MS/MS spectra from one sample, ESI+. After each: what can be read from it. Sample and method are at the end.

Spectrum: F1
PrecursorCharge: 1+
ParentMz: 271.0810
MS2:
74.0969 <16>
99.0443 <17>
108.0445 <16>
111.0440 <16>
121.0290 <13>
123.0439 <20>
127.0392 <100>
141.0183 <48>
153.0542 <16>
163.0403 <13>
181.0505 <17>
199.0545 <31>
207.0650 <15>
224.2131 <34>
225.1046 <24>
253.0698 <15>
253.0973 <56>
Tentative composition C12H15O7+. Retention 0.9 min.
Annotated peaks: 99.0443: C5H7O2+; 111.0440: C6H7O2+; 121.0290: C7H5O2+; 123.0439: C7H7O2+; 127.0392: C6H7O3+; 141.0183: C6H5O4+; 153.0542: C8H9O3+; 163.0403: C9H7O3+; 181.0505: C9H9O4+ (loss of C3H6O3); 207.0650: C11H11O4+ (loss of CH2O2 + H2O)

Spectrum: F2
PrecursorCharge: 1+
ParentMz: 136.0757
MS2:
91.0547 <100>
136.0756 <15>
The ion is C8H10NO+. This scan alone may not settle the call. Retention 0.9 min.
Annotated peaks: 91.0547: C7H7+ (loss of CH3NO); 136.0756: C8H10NO+ (precursor)

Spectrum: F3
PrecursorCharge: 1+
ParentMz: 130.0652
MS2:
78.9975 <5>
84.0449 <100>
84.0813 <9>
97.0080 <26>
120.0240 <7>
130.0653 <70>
Tentative composition C9H8N+. Much of the strong signal is not assigned to this ion. Retention 0.9 min.

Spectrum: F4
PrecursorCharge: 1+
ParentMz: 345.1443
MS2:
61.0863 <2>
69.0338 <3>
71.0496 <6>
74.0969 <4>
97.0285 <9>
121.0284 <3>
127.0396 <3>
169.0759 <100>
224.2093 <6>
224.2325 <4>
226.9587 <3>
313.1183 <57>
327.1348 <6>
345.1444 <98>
C18H21N2O5+; most likely C18H20N2O5 as [M+H]+. No structure assigned. Retention 0.9 min.
Annotated peaks: 71.0496: C4H7O+; 74.0969: C4H12N+; 97.0285: C5H5O2+; 169.0759: C11H9N2+; 313.1183: C17H17N2O4+ (loss of CH4O); 327.1348: C18H19N2O4+ (loss of H2O); 345.1444: C18H21N2O5+ (precursor)

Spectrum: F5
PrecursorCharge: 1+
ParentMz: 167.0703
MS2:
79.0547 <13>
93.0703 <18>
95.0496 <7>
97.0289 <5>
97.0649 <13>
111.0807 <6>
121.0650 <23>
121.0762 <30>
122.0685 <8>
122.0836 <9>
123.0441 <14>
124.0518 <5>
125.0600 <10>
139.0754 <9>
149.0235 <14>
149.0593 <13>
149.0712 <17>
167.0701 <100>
The ion is C9H11O3+. Retention 0.9 min.
Annotated peaks: 79.0547: C6H7+ (loss of C3H4O3); 93.0703: C7H9+ (loss of C2H2O3); 95.0496: C6H7O+ (loss of C3H4O2); 97.0289: C5H5O2+ (loss of C4H6O); 97.0649: C6H9O+ (loss of C3H2O2); 111.0807: C7H11O+ (loss of C2O2); 121.0650: C8H9O+ (loss of CH2O2); 123.0441: C7H7O2+ (loss of C2H4O); 124.0518: C7H8O2+•; 125.0600: C7H9O2+ (loss of C2H2O); 139.0754: C8H11O2+ (loss of CO); 149.0593: C9H9O2+ (loss of H2O); 167.0701: C9H11O3+ (precursor)

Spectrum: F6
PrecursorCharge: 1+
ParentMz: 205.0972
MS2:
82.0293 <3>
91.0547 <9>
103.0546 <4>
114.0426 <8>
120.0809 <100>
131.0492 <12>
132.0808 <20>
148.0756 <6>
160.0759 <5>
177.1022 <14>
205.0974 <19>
Tentatively O=C1CNC(=O)C(Cc2ccccc2)N1 or a related isomer (C11H12N2O2, [M+H]+). Class: Carboxylic acids and derivatives. Retention 0.9 min.
Chance of each structure for C11H12N2O2 [M+H]+: O=C1CNC(=O)C(Cc2ccccc2)N1: 0.58; other: 0.42
Annotated peaks: 91.0547: C7H7+; 103.0546: C8H7+; 120.0809: C8H10N+ (loss of C3H3NO2); 131.0492: C9H7O+ (loss of C2H6N2O); 132.0808: C9H10N+ (loss of C2H3NO2); 148.0756: C9H10NO+ (loss of C2H3NO); 160.0759: C10H10NO+ (loss of CH3NO); 177.1022: C10H13N2O+ (loss of CO); 205.0974: C11H13N2O2+ (precursor)

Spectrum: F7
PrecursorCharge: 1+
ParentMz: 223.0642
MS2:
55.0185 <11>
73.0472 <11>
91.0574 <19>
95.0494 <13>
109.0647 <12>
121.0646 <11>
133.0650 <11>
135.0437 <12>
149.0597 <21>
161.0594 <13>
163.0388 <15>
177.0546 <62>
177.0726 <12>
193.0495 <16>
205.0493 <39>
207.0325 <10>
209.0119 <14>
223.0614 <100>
Fragments with one fitting formula: 109.0647 C7H9O+, 95.0494 C6H7O+. Retention 0.9 min.

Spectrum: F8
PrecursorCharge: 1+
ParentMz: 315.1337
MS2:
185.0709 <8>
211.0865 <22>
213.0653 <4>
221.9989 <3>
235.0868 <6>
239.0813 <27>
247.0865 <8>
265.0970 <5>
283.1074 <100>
C17H19N2O4+; most likely C17H18N2O4 as [M+H]+. No structure assigned. Retention 0.9 min.

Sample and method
Organisms in the study include: Botrytis cinerea, Bacillus subtilis
MS platform: Q Exactive HF
Method: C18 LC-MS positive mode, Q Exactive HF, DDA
Project: Botrytis-Bacillus - Interaction
Accession: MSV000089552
